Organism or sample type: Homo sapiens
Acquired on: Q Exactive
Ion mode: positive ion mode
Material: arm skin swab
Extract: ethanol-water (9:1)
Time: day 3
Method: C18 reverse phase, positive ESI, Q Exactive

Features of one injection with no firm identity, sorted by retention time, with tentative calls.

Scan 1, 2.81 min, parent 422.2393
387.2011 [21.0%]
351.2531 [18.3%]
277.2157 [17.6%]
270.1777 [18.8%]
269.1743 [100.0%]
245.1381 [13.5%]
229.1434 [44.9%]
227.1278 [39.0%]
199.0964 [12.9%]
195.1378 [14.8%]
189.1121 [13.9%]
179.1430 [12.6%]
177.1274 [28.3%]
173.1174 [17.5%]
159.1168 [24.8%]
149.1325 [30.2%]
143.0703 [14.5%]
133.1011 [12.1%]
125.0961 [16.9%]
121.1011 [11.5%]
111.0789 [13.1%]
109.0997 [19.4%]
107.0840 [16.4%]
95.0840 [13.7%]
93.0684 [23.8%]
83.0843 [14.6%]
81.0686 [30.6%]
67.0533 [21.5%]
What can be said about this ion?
Best ion formula, uncertain: C19H36NO9+.
Peak formulas, by exact mass: 67.0533: C5H7+ | 121.1011: C9H13+ | 125.0961: C8H13O+ | 133.1011: C10H13+ | 143.0703: C7H11O3+ | 149.1325: C11H17+ | 159.1168: C12H15+ | 173.1174: C9H17O3+ | 177.1274: C12H17O+ | 179.1430: C12H19O+ | 189.1121: C9H17O4+ | 195.1378: C12H19O2+ | 199.0964: C10H15O4+ | 227.1278: C12H19O4+ | 229.1434: C12H21O4+ | 245.1381: C12H21O5+ | 269.1743: C15H25O4+ | 277.2157: C18H29O2+ | 387.2011: C19H31O8+

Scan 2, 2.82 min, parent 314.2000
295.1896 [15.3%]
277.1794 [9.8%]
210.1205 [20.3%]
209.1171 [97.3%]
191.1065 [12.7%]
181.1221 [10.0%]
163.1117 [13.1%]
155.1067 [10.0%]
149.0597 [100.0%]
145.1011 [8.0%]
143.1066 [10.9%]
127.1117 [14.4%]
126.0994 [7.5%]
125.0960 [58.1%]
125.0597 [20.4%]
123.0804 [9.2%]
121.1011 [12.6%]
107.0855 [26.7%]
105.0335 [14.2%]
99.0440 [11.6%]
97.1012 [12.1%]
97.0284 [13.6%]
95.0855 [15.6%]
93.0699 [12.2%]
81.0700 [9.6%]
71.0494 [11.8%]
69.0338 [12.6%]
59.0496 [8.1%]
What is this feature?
Fragments with one fitting formula: 121.1011 C9H13+, 107.0855 C8H11+, 97.1012 C7H13+, 95.0855 C7H11+, 93.0699 C7H9+, 81.0700 C6H9+, 59.0496 C3H7O+. No confident formula. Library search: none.

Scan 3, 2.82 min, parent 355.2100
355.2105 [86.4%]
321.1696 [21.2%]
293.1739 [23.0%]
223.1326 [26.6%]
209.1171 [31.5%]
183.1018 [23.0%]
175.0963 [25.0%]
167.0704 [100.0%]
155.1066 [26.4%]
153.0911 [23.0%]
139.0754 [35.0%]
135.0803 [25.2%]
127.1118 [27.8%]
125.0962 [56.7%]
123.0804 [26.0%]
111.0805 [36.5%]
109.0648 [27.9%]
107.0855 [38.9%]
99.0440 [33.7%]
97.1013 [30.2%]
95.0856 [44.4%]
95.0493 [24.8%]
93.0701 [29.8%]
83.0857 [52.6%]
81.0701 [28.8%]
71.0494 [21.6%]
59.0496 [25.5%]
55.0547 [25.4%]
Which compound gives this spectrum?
Best ion formula, uncertain: C19H31O6+. A better scan would help confirm this. Estimated probability 0.79.
Peak formulas, by exact mass: 55.0547: C4H7+ | 59.0496: C3H7O+ | 71.0494: C4H7O+ | 81.0701: C6H9+ | 83.0857: C6H11+ | 93.0701: C7H9+ | 95.0493: C6H7O+ | 95.0856: C7H11+ | 97.1013: C7H13+ | 99.0440: C5H7O2+ | 107.0855: C8H11+ | 109.0648: C7H9O+ | 111.0805: C7H11O+ | 123.0804: C8H11O+ | 125.0962: C8H13O+ | 127.1118: C8H15O+ | 135.0803: C9H11O+ | 139.0754: C8H11O2+ | 153.0911: C9H13O2+ | 155.1066: C9H15O2+ | 167.0704: C9H11O3+ | 175.0963: C8H15O4+ | 183.1018: C10H15O3+ | 209.1171: C12H17O3+ | 223.1326: C13H19O3+ | 293.1739: C17H25O4+ | 321.1696: C18H25O5+ | 355.2105: C19H31O6+ precursor

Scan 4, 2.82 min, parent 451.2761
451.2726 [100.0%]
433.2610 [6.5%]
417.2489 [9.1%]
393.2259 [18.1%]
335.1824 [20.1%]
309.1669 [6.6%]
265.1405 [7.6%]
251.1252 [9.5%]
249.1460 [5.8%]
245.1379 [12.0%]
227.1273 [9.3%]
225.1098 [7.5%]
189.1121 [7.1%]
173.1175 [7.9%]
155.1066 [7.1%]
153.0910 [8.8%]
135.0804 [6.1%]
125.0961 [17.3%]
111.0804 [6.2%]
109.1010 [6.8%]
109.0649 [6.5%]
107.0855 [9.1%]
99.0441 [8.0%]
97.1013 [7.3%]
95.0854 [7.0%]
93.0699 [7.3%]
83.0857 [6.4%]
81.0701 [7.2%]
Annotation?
Fragments with one fitting formula: 109.1010 C8H13+, 107.0855 C8H11+, 97.1013 C7H13+, 95.0854 C7H11+, 93.0699 C7H9+, 83.0857 C6H11+, 81.0701 C6H9+. No confident formula. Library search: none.

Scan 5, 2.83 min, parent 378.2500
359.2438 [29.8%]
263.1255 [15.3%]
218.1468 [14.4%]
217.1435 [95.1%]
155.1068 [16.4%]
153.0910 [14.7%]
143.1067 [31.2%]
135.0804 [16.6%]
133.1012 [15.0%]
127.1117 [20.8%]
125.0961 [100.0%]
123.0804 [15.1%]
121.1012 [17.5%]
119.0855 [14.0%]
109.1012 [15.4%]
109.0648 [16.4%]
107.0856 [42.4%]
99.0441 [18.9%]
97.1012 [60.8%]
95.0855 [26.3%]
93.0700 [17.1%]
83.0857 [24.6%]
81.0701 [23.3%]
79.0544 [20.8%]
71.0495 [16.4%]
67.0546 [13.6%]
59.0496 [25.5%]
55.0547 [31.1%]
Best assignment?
Best ion formula, uncertain: C18H36NO7+. This ion alone may not settle the call. Estimated probability 0.83.
Peak formulas, by exact mass: 55.0547: C4H7+ | 59.0496: C3H7O+ | 67.0546: C5H7+ | 71.0495: C4H7O+ | 79.0544: C6H7+ | 81.0701: C6H9+ | 83.0857: C6H11+ | 93.0700: C7H9+ | 95.0855: C7H11+ | 97.1012: C7H13+ | 99.0441: C5H7O2+ | 107.0856: C8H11+ | 109.0648: C7H9O+ | 109.1012: C8H13+ | 119.0855: C9H11+ | 121.1012: C9H13+ | 123.0804: C8H11O+ | 125.0961: C8H13O+ | 127.1117: C8H15O+ | 133.1012: C10H13+ | 135.0804: C9H11O+ | 143.1067: C8H15O2+ | 153.0910: C9H13O2+ | 155.1068: C9H15O2+ | 217.1435: C11H21O4+

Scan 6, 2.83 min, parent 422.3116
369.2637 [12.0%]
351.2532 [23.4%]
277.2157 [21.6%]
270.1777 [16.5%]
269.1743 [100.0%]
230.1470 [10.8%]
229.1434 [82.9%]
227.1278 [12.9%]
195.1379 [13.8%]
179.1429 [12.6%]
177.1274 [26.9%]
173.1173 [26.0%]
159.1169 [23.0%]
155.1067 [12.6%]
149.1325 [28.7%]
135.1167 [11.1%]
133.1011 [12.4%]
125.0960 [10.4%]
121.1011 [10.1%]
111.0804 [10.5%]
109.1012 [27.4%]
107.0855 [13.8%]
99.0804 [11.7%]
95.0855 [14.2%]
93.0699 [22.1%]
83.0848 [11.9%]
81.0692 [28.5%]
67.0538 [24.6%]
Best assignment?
Composition C21H44NO7+; not identified further. Class: Fatty Acyls. Estimated probability 0.97.
Peak formulas, by exact mass: 67.0538: C5H7+ | 81.0692: C6H9+ | 83.0848: C6H11+ | 93.0699: C7H9+ | 95.0855: C7H11+ | 99.0804: C6H11O+ | 107.0855: C8H11+ | 109.1012: C8H13+ | 111.0804: C7H11O+ | 121.1011: C9H13+ | 125.0960: C8H13O+ | 133.1011: C10H13+ | 135.1167: C10H15+ | 149.1325: C11H17+ | 155.1067: C9H15O2+ | 159.1169: C12H15+ | 173.1173: C9H17O3+ | 177.1274: C12H17O+ | 179.1429: C12H19O+ | 195.1379: C12H19O2+ | 227.1278: C12H19O4+ | 229.1434: C12H21O4+ | 277.2157: C18H29O2+ | 351.2532: C21H35O4+ | 369.2637: C21H37O5+

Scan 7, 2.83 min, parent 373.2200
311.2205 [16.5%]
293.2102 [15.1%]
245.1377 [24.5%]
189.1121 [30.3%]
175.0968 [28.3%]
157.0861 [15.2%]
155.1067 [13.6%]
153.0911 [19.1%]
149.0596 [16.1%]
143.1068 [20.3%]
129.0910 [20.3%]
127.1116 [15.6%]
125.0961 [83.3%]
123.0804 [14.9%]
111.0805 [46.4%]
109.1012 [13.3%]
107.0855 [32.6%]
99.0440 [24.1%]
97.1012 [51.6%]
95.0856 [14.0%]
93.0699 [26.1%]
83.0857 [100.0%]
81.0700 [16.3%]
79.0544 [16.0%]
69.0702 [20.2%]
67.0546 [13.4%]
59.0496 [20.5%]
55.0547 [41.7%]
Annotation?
Likely formula C19H32O7 ([M+H]+, ion C19H33O7+). Estimated probability 0.71.
Peak formulas, by exact mass: 55.0547: C4H7+ | 59.0496: C3H7O+ | 67.0546: C5H7+ | 69.0702: C5H9+ | 79.0544: C6H7+ | 81.0700: C6H9+ | 83.0857: C6H11+ | 93.0699: C7H9+ | 95.0856: C7H11+ | 97.1012: C7H13+ | 99.0440: C5H7O2+ | 107.0855: C8H11+ | 109.1012: C8H13+ | 111.0805: C7H11O+ | 123.0804: C8H11O+ | 125.0961: C8H13O+ | 127.1116: C8H15O+ | 129.0910: C7H13O2+ | 143.1068: C8H15O2+ | 149.0596: C9H9O2+ | 153.0911: C9H13O2+ | 155.1067: C9H15O2+ | 157.0861: C8H13O3+ | 175.0968: C8H15O4+ | 189.1121: C9H17O4+ | 245.1377: C12H21O5+ | 293.2102: C18H29O3+ | 311.2205: C18H31O4+

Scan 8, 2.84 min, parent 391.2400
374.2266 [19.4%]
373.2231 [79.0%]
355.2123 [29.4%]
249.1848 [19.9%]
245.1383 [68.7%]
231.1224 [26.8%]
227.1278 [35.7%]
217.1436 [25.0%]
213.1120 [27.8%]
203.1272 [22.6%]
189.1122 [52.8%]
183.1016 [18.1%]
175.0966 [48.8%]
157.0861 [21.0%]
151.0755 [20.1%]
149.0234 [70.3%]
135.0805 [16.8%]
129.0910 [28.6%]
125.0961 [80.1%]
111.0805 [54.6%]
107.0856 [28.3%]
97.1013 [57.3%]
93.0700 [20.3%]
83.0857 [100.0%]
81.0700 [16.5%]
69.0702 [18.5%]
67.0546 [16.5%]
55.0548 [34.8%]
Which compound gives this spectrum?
Fragments with one fitting formula: 107.0856 C8H11+, 97.1013 C7H13+, 93.0700 C7H9+, 83.0857 C6H11+, 81.0700 C6H9+, 69.0702 C5H9+, 67.0546 C5H7+, 55.0548 C4H7+. No confident formula. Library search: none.

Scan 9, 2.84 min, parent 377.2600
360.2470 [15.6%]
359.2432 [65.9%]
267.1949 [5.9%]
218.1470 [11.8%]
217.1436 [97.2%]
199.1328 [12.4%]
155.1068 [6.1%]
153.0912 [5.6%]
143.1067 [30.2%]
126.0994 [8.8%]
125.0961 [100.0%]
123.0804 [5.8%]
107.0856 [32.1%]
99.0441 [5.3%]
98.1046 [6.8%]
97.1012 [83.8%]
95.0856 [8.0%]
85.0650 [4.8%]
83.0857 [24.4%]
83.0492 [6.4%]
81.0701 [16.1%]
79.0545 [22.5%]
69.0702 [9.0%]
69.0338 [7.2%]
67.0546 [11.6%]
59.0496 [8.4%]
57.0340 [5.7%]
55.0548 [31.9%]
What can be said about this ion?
Fragments with one fitting formula: 107.0856 C8H11+, 97.1012 C7H13+, 95.0856 C7H11+, 83.0857 C6H11+, 81.0701 C6H9+, 79.0545 C6H7+, 69.0702 C5H9+, 67.0546 C5H7+, 59.0496 C3H7O+, 57.0340 C3H5O+, 55.0548 C4H7+. No confident formula. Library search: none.

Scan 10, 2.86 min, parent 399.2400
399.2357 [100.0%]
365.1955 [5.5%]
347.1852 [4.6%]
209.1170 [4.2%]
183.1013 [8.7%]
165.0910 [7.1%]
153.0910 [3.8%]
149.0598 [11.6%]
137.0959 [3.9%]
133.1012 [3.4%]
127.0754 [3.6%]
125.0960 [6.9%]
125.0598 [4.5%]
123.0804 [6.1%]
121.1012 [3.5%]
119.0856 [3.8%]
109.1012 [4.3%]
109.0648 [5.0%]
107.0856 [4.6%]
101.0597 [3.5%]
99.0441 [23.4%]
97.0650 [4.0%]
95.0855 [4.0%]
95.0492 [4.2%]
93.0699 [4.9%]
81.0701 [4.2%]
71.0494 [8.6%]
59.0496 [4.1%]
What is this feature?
Best ion formula, uncertain: C21H35O7+. A better scan would help confirm this. Estimated probability 0.69.
Peak formulas, by exact mass: 59.0496: C3H7O+ | 71.0494: C4H7O+ | 81.0701: C6H9+ | 93.0699: C7H9+ | 95.0492: C6H7O+ | 95.0855: C7H11+ | 97.0650: C6H9O+ | 99.0441: C5H7O2+ | 101.0597: C5H9O2+ | 107.0856: C8H11+ | 109.0648: C7H9O+ | 109.1012: C8H13+ | 119.0856: C9H11+ | 121.1012: C9H13+ | 123.0804: C8H11O+ | 125.0598: C7H9O2+ | 125.0960: C8H13O+ | 127.0754: C7H11O2+ | 133.1012: C10H13+ | 137.0959: C9H13O+ | 149.0598: C9H9O2+ | 153.0910: C9H13O2+ | 165.0910: C10H13O2+ | 183.1013: C10H15O3+ | 209.1170: C12H17O3+ | 347.1852: C20H27O5+ | 365.1955: C20H29O6+ | 399.2357: C21H35O7+ precursor

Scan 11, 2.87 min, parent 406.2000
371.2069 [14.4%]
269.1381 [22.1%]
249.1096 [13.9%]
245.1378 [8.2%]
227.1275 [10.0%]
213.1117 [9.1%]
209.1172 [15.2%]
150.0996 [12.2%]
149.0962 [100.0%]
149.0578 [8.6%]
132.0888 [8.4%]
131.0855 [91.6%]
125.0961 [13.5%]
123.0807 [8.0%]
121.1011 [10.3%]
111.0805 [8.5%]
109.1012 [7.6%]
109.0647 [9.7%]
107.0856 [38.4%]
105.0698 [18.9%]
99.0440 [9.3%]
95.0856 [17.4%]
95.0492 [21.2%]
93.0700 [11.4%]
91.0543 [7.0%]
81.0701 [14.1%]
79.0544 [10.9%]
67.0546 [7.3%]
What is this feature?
Fragments with one fitting formula: 131.0855 C10H11+, 121.1011 C9H13+, 109.1012 C8H13+, 107.0856 C8H11+, 105.0698 C8H9+, 95.0856 C7H11+, 93.0700 C7H9+, 91.0543 C7H7+, 81.0701 C6H9+, 79.0544 C6H7+, 67.0546 C5H7+. Candidate ion formulas, none certain: C17H32N3O6S+ (100% of fragment height). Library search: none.

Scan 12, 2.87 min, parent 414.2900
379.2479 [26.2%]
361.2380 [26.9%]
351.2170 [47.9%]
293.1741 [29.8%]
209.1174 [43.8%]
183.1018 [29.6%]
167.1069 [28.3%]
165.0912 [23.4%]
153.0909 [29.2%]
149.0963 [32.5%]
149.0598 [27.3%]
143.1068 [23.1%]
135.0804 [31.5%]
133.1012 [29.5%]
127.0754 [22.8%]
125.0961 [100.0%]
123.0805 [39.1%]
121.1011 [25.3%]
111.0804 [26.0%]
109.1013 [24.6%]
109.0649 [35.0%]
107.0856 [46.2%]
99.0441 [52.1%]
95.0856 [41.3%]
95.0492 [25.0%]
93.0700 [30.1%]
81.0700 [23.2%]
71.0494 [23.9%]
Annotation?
Fragments with one fitting formula: 133.1012 C10H13+, 121.1011 C9H13+, 109.1013 C8H13+, 107.0856 C8H11+, 95.0856 C7H11+, 93.0700 C7H9+, 81.0700 C6H9+. No confident formula. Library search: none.

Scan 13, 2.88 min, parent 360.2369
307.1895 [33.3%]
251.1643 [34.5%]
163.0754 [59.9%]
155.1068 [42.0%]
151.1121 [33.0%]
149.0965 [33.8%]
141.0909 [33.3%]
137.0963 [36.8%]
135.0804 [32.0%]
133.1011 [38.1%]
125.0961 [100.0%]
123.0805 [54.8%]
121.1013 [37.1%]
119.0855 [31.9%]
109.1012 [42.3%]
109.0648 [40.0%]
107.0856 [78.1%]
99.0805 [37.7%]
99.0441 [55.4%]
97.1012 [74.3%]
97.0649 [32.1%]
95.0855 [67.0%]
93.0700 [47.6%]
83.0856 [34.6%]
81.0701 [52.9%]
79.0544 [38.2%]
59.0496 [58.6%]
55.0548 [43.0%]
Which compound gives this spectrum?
Likely formula C18H30O6 ([M+NH4]+, ion C18H34NO6+). A better scan would help confirm this. Estimated probability 0.86.
Peak formulas, by exact mass: 55.0548: C4H7+ | 59.0496: C3H7O+ | 79.0544: C6H7+ | 81.0701: C6H9+ | 83.0856: C6H11+ | 93.0700: C7H9+ | 95.0855: C7H11+ | 97.0649: C6H9O+ | 97.1012: C7H13+ | 99.0441: C5H7O2+ | 99.0805: C6H11O+ | 107.0856: C8H11+ | 109.0648: C7H9O+ | 109.1012: C8H13+ | 119.0855: C9H11+ | 121.1013: C9H13+ | 123.0805: C8H11O+ | 125.0961: C8H13O+ | 133.1011: C10H13+ | 135.0804: C9H11O+ | 137.0963: C9H13O+ | 141.0909: C8H13O2+ | 149.0965: C10H13O+ | 151.1121: C10H15O+ | 155.1068: C9H15O2+ | 163.0754: C10H11O2+ | 251.1643: C15H23O3+ | 307.1895: C18H27O4+

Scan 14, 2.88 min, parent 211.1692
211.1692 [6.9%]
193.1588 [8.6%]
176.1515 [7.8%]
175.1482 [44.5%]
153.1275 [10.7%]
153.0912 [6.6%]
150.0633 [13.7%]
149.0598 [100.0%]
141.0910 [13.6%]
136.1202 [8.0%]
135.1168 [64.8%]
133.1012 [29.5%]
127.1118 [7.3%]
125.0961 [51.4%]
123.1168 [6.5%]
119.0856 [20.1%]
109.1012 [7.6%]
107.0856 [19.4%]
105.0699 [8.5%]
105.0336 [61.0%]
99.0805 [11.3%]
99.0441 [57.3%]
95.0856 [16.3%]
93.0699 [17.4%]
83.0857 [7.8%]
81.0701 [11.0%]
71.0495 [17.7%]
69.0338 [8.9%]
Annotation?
Likely formula C13H22O2 ([M+H]+, ion C13H23O2+). Estimated probability 0.99.
Peak formulas, by exact mass: 69.0338: C4H5O+ | 71.0495: C4H7O+ | 81.0701: C6H9+ | 83.0857: C6H11+ | 93.0699: C7H9+ | 95.0856: C7H11+ | 99.0441: C5H7O2+ | 99.0805: C6H11O+ | 105.0699: C8H9+ | 107.0856: C8H11+ | 109.1012: C8H13+ | 123.1168: C9H15+ | 125.0961: C8H13O+ | 127.1118: C8H15O+ | 133.1012: C10H13+ | 135.1168: C10H15+ | 141.0910: C8H13O2+ | 153.0912: C9H13O2+ | 153.1275: C10H17O+ | 175.1482: C13H19+ | 193.1588: C13H21O+ | 211.1692: C13H23O2+ precursor

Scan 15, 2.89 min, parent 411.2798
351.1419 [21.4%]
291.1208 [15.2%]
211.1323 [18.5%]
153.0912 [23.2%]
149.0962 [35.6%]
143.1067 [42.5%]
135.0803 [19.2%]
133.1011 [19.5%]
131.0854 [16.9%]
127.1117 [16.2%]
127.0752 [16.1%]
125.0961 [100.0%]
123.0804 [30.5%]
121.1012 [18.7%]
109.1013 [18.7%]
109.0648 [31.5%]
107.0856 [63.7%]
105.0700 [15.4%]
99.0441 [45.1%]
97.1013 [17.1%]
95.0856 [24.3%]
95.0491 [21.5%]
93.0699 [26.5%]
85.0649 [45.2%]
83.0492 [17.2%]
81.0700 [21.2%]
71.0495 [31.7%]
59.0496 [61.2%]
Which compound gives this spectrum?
Fragments with one fitting formula: 133.1011 C10H13+, 131.0854 C10H11+, 121.1012 C9H13+, 109.1013 C8H13+, 107.0856 C8H11+, 105.0700 C8H9+, 97.1013 C7H13+, 95.0856 C7H11+, 93.0699 C7H9+, 81.0700 C6H9+, 59.0496 C3H7O+. No confident formula. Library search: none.

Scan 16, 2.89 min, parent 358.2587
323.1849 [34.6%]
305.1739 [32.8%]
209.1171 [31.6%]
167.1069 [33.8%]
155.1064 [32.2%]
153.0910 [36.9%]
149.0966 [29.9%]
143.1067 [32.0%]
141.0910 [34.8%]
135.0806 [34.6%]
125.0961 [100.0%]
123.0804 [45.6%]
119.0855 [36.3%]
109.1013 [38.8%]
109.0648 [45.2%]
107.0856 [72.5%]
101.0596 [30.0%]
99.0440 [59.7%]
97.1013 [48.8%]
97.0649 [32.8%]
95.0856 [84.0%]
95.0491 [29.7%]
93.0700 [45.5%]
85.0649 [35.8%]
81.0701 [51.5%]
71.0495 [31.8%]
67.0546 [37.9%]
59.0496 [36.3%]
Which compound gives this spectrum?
Likely formula C19H32O5 ([M+NH4]+, ion C19H36NO5+). Estimated probability 0.87.
Peak formulas, by exact mass: 59.0496: C3H7O+ | 67.0546: C5H7+ | 71.0495: C4H7O+ | 81.0701: C6H9+ | 85.0649: C5H9O+ | 93.0700: C7H9+ | 95.0491: C6H7O+ | 95.0856: C7H11+ | 97.0649: C6H9O+ | 97.1013: C7H13+ | 99.0440: C5H7O2+ | 101.0596: C5H9O2+ | 107.0856: C8H11+ | 109.0648: C7H9O+ | 109.1013: C8H13+ | 119.0855: C9H11+ | 123.0804: C8H11O+ | 125.0961: C8H13O+ | 135.0806: C9H11O+ | 141.0910: C8H13O2+ | 143.1067: C8H15O2+ | 149.0966: C10H13O+ | 153.0910: C9H13O2+ | 155.1064: C9H15O2+ | 167.1069: C10H15O2+

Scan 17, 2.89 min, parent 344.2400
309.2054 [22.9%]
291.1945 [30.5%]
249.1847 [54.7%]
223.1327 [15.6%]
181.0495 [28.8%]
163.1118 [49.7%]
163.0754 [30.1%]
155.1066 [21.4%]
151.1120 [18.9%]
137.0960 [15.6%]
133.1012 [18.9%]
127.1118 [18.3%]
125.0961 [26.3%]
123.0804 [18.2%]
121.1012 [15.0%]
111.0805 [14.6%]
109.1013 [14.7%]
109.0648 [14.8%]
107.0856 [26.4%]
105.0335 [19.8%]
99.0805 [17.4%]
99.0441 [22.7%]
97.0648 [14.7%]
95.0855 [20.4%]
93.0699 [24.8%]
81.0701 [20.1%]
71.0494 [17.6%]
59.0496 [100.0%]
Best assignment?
Fragments with one fitting formula: 133.1012 C10H13+, 121.1012 C9H13+, 109.1013 C8H13+, 107.0856 C8H11+, 95.0855 C7H11+, 93.0699 C7H9+, 81.0701 C6H9+, 59.0496 C3H7O+. No confident formula. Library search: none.

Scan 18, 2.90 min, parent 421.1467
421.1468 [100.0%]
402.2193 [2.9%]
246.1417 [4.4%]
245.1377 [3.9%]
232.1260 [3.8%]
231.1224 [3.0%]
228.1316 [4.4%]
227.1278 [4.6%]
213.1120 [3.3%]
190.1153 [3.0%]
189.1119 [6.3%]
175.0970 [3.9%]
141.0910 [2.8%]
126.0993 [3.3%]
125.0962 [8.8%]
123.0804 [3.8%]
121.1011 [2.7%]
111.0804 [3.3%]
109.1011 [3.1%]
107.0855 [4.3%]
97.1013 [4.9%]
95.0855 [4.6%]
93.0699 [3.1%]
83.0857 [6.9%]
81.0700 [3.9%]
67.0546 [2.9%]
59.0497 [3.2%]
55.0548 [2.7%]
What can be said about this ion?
Best ion formula, uncertain: C19H26NaO9+. This ion alone may not settle the call. Estimated probability 0.55.
Peak formulas, by exact mass: 55.0548: C4H7+ | 59.0497: C3H7O+ | 67.0546: C5H7+ | 81.0700: C6H9+ | 83.0857: C6H11+ | 93.0699: C7H9+ | 95.0855: C7H11+ | 97.1013: C7H13+ | 107.0855: C8H11+ | 109.1011: C8H13+ | 111.0804: C7H11O+ | 121.1011: C9H13+ | 123.0804: C8H11O+ | 125.0962: C8H13O+ | 141.0910: C8H13O2+ | 175.0970: C8H15O4+ | 189.1119: C9H17O4+ | 213.1120: C11H17O4+ | 227.1278: C12H19O4+ | 231.1224: C11H19O5+ | 232.1260: C18H16+• | 421.1468: C19H26NaO9+ precursor

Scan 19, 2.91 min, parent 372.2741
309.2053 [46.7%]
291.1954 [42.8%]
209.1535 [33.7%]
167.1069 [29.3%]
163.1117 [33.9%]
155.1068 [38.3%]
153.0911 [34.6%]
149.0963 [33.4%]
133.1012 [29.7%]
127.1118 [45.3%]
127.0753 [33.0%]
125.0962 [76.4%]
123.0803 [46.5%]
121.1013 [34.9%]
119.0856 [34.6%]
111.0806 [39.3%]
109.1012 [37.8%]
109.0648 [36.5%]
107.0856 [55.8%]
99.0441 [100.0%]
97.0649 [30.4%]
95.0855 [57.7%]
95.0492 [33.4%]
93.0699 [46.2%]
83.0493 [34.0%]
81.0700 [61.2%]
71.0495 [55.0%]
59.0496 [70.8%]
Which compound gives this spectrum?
Likely formula C20H34O5 ([M+NH4]+, ion C20H38NO5+). A better scan would help confirm this. Estimated probability 0.77.
Peak formulas, by exact mass: 59.0496: C3H7O+ | 71.0495: C4H7O+ | 81.0700: C6H9+ | 83.0493: C5H7O+ | 93.0699: C7H9+ | 95.0492: C6H7O+ | 95.0855: C7H11+ | 97.0649: C6H9O+ | 99.0441: C5H7O2+ | 107.0856: C8H11+ | 109.0648: C7H9O+ | 109.1012: C8H13+ | 111.0806: C7H11O+ | 119.0856: C9H11+ | 121.1013: C9H13+ | 123.0803: C8H11O+ | 125.0962: C8H13O+ | 127.0753: C7H11O2+ | 127.1118: C8H15O+ | 133.1012: C10H13+ | 149.0963: C10H13O+ | 153.0911: C9H13O2+ | 155.1068: C9H15O2+ | 163.1117: C11H15O+ | 167.1069: C10H15O2+ | 209.1535: C13H21O2+ | 291.1954: C18H27O3+ | 309.2053: C18H29O4+
